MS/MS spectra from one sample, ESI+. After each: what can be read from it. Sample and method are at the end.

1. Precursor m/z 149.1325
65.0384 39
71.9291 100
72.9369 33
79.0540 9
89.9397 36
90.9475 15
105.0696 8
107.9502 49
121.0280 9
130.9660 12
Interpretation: Best ion formula, uncertain: C11H17+. Some main peaks are unassigned, so the spectrum may be mixed. tR 5.2 min.

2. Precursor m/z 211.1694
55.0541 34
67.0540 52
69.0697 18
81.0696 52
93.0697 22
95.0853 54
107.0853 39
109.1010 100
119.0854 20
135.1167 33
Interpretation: Probably FA 13:1;O, C13H24O3, as [M+H-H2O]+. (p = 0.72). tR 5.2 min.
Peaks:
  m/z 55.0541 C4H7+
  m/z 67.0540 C5H7+
  m/z 69.0697 C5H9+
  m/z 81.0696 C6H9+
  m/z 93.0697 C7H9+
  m/z 95.0853 C7H11+
  m/z 107.0853 C8H11+
  m/z 109.1010 C8H13+
  m/z 135.1167 C10H15+ (loss of C3H8O2)

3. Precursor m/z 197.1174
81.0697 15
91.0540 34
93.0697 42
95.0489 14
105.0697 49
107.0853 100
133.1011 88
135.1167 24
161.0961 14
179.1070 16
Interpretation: [M+H]+ of C11H16O3, probably Loliolide, CC1(C)CC(O)CC2(C)OC(=O)C=C12. (p = 0.86). tR 5.2 min.
Peaks:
  m/z 81.0697 C6H9+
  m/z 91.0540 C7H7+
  m/z 93.0697 C7H9+
  m/z 95.0489 C6H7O+
  m/z 105.0697 C8H9+ (loss of C3H8O3)
  m/z 107.0853 C8H11+ (loss of C3H6O3)
  m/z 133.1011 C10H13+ (loss of CH2O2 + H2O)
  m/z 135.1167 C10H15+ (loss of CH2O3)
  m/z 161.0961 C11H13O+ (loss of 2 H2O)
  m/z 179.1070 C11H15O2+ (loss of H2O)
Possible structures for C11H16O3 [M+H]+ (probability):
  Loliolide, CC1(C)CC(O)CC2(C)OC(=O)C=C12 86%
  other 14%

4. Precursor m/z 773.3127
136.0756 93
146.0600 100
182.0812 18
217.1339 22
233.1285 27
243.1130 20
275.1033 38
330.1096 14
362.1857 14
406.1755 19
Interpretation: Low-mass fragments fit 136.0756 C8H10NO+. Often a marker: 136.0756 (tyrosine immonium); isomers are possible. Formula: undetermined. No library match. tR 5.3 min.

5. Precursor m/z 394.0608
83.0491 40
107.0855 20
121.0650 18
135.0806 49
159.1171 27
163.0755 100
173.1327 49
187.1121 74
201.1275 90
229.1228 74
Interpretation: Low-mass fragments fit 173.1327 C13H17+, 159.1171 C12H15+, 135.0806 C9H11O+, 121.0650 C8H9O+, 107.0855 C8H11+, 83.0491 C5H7O+. Tentative formulas, best first: C19H18Cl2NO4+, score 0.18. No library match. tR 5.3 min.

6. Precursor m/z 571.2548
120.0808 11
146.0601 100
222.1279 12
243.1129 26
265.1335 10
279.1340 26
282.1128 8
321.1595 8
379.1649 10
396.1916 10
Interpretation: Ion C32H35N4O6+, likely [M+H]+ of C32H34N4O6; structure open. (p = 0.82). tR 5.7 min.
Peaks:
  m/z 120.0808 C8H10N+
  m/z 146.0601 C9H8NO+
  m/z 222.1279 C16H16N+
  m/z 243.1129 C14H15N2O2+
  m/z 265.1335 C17H17N2O+
  m/z 279.1340 C14H19N2O4+
  m/z 282.1128 C17H16NO3+
  m/z 321.1595 C20H21N2O2+
  m/z 379.1649 C22H23N2O4+
  m/z 396.1916 C22H26N3O4+

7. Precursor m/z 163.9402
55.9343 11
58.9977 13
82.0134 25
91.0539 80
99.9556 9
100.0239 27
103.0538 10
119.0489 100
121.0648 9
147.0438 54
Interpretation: Formula: undetermined. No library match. tR 5.9 min.

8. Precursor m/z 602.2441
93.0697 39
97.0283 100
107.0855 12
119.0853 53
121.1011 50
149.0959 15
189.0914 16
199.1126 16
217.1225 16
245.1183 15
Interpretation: Best ion formula, uncertain: C27H40NO14+. (p = 0.77). tR 5.9 min.
Peaks:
  m/z 93.0697 C7H9+
  m/z 97.0283 C5H5O2+
  m/z 107.0855 C8H11+
  m/z 119.0853 C9H11+
  m/z 121.1011 C9H13+
  m/z 149.0959 C10H13O+
  m/z 189.0914 C12H13O2+
  m/z 217.1225 C14H17O2+

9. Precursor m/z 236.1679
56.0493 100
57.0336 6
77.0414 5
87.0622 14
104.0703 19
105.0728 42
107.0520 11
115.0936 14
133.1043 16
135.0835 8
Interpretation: Tentative formulas, best first: C11H26NO2S+, score 0.77. The first would be C11H25NO2S as [M+H]+. Assuming C11H26NO2S+: peaks explained: 135.0835 C6H15OS+, 133.1043 C7H17S+, 107.0520 C4H11OS+, 105.0728 C5H13S+, 104.0703 C4H10NO2+, 77.0414 C3H9S+, 57.0336 C3H5O+, 56.0493 C3H6N+. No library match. tR 6.0 min.

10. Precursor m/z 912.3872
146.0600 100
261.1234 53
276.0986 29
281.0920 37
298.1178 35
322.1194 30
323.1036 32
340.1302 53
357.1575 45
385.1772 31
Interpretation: Formula: undetermined. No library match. tR 6.0 min.

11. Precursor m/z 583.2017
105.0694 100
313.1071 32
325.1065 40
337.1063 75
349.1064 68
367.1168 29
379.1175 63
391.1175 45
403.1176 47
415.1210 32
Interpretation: [M+H]+ of C27H34O14, probably O=C(CCc1ccccc1)c1c(O)c(C2OC(CO)C(O)C(O)C2O)c(O)c(C2OC(CO)C(O)C(O)C2O)c1O. tR 6.0 min.

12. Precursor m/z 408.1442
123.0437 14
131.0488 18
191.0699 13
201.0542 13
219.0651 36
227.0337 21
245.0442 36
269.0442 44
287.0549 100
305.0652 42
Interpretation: Best ion formula, uncertain: C23H22NO6+. (p = 0.63). tR 6.1 min.
Peaks:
  m/z 123.0437 C7H7O2+
  m/z 131.0488 C9H7O+
  m/z 191.0699 C11H11O3+
  m/z 201.0542 C12H9O3+
  m/z 219.0651 C12H11O4+
  m/z 227.0337 C13H7O4+
  m/z 245.0442 C13H9O5+
  m/z 269.0442 C15H9O5+
  m/z 287.0549 C15H11O6+

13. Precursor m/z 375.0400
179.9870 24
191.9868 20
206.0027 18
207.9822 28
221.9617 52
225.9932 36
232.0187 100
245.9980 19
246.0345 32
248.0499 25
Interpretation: Losses from the precursor: C5H7NO3 to 245.9980. Formula: undetermined. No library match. tR 6.1 min.

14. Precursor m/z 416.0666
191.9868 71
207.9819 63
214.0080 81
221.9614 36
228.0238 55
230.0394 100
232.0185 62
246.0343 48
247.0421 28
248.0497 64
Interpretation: Formula: undetermined. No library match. tR 6.2 min.

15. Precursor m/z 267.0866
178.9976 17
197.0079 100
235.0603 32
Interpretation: Best ion formula, uncertain: C13H15O6+. (p = 0.52). tR 6.2 min.
Peaks:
  m/z 197.0079 C8H5O6+ (loss of C5H10)
  m/z 235.0603 C12H11O5+ (loss of CH4O)

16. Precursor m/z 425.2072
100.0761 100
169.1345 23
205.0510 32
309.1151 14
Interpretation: Best ion formula, uncertain: C24H29N2O5+. (p = 0.54). tR 6.5 min.
Peaks:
  m/z 100.0761 C5H10NO+
  m/z 309.1151 C22H15NO+•

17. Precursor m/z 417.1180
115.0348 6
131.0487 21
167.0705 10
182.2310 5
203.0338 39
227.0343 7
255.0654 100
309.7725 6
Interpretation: [M+H]+ of C21H20O9; probably Daidzin, O=c1c(-c2ccc(O)cc2)coc2cc(OC3OC(CO)C(O)C(O)C3O)ccc12 or a near isomer. (p = 0.79). tR 6.5 min.
Peaks:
  m/z 131.0487 C9H7O+
  m/z 167.0705 C9H11O3+
  m/z 203.0338 C11H7O4+
  m/z 227.0343 C13H7O4+
  m/z 255.0654 C15H11O4+
Possible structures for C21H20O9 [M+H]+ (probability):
  Daidzin, O=c1c(-c2ccc(O)cc2)coc2cc(OC3OC(CO)C(O)C(O)C3O)ccc12 79%
  Cc1cc(O)c2c(c1)C(=O)c1cccc(OC3OC(CO)C(O)C(O)C3O)c1C2=O 5%
  other 16%

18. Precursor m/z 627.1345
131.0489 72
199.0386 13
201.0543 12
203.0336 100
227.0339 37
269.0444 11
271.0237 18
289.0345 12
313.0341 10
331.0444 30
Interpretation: Tentative formulas, best first: C30H27O15+, score 0.85. The first would be C30H26O15 as [M+H]+. Assuming C30H27O15+: main product ions: 331.0444 C16H11O8+, 313.0341 C16H9O7+, 289.0345 C14H9O7+, 269.0444 C15H9O5+, 227.0339 C13H7O4+, 203.0336 C11H7O4+, 201.0543 C12H9O3+, 199.0386 C12H7O3+, 131.0489 C9H7O+. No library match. tR 6.5 min.

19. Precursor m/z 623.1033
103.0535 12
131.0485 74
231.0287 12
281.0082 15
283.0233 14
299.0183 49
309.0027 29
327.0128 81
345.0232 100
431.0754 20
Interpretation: Best ion formula, uncertain: C30H23O15+. (p = 0.88). tR 6.5 min.
Peaks:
  m/z 103.0535 C8H7+
  m/z 131.0485 C9H7O+
  m/z 231.0287 C12H7O5+
  m/z 345.0232 C16H9O9+
  m/z 431.0754 C24H15O8+

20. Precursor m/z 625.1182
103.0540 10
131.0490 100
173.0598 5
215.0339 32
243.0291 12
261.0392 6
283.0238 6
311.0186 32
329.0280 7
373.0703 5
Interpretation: Tentative formulas, best first: C30H25O15+, score 0.84. The first would be C30H24O15 as [M+H]+. Assuming C30H25O15+: fragments: 373.0703 C22H13O6+, 329.0280 C16H9O8+, 261.0392 C13H9O6+, 243.0291 C13H7O5+, 215.0339 C12H7O4+, 173.0598 C11H9O2+, 131.0490 C9H7O+, 103.0540 C8H7+. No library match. tR 6.5 min.

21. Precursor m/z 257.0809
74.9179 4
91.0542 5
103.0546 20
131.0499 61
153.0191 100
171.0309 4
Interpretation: Best ion formula, uncertain: C15H13O4+. This ion alone may not settle the call. tR 6.5 min.

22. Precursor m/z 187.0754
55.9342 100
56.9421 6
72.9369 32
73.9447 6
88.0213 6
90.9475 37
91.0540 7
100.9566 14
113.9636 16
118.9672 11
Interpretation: Likely inorganic or metal-containing ion. (p = 0.80). tR 6.7 min.

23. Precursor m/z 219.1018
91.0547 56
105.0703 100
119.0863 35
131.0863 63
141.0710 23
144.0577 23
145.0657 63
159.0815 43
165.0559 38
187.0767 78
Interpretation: Composition C13H15O3+; not identified further. This scan alone may not settle the call. tR 6.7 min.

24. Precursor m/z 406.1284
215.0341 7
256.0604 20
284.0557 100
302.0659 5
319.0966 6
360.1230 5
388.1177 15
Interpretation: Best ion formula, uncertain: C23H20NO6+. (p = 0.78). tR 6.8 min.
Peaks:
  m/z 215.0341 C12H7O4+
  m/z 256.0604 C14H10NO4+
  m/z 284.0557 C15H10NO5+
  m/z 302.0659 C15H12NO6+
  m/z 319.0966 C20H15O4+ (loss of C3H5NO2)
  m/z 360.1230 C22H18NO4+ (loss of CH2O2)
  m/z 388.1177 C23H18NO5+ (loss of H2O)

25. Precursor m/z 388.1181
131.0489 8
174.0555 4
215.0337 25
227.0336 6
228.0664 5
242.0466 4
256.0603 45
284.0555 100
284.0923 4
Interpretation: Best ion formula, uncertain: C23H18NO5+. This ion alone may not settle the call. (p = 0.74). tR 6.8 min.
Peaks:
  m/z 131.0489 C9H7O+
  m/z 174.0555 C10H8NO2+
  m/z 215.0337 C12H7O4+
  m/z 227.0336 C13H7O4+
  m/z 256.0603 C14H10NO4+
  m/z 284.0555 C15H10NO5+
  m/z 284.0923 C16H14NO4+

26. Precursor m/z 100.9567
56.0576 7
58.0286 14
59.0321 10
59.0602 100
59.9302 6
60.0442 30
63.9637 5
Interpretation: Formula: undetermined. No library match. tR 6.8 min.

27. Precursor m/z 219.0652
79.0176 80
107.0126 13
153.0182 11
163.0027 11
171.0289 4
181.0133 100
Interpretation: Best ion formula, uncertain: C12H11O4+. (p = 0.78). tR 6.9 min.
Peaks:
  m/z 79.0176 C5H3O+
  m/z 153.0182 C7H5O4+ (loss of C5H6)

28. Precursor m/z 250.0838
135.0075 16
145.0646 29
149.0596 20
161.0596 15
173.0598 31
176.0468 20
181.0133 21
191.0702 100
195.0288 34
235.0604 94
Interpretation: Ion C14H13NNaO2+, likely [M+Na]+ of C14H13NO2; structure open. (p = 0.79). tR 6.9 min.
Peaks:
  m/z 145.0646 C10H9O+
  m/z 149.0596 C9H9O2+
  m/z 161.0596 C10H9O2+ (loss of C4H4NNa)
  m/z 173.0598 C11H9O2+ (loss of C3H4NNa)
  m/z 176.0468 C11H7NNa+ (loss of C3H6O2)
  m/z 191.0702 C12H10NNa+•
  m/z 195.0288 C10H6NNaO2+•
  m/z 235.0604 C13H10NNaO2+•

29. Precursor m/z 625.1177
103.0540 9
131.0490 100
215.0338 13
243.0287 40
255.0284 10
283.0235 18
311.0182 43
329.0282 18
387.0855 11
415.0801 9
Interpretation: Low-mass fragments fit 103.0540 C8H7+. Tentative formulas, best first: C30H25O15+, score 0.50. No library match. tR 6.9 min.

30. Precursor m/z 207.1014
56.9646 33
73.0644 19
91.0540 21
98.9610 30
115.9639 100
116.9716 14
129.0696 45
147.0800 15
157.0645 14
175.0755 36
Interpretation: Best ion formula, uncertain: C12H15O3+. Some main peaks are unassigned, so the spectrum may be mixed. tR 6.9 min.

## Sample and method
Species: Piper
Instrument: Orbitrap ID-X
Preparation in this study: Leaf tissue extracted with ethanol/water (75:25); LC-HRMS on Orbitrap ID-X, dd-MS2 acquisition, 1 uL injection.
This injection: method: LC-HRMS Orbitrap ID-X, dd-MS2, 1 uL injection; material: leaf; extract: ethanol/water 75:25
Title: Piper Plants LC-HRMS Screening
Tags: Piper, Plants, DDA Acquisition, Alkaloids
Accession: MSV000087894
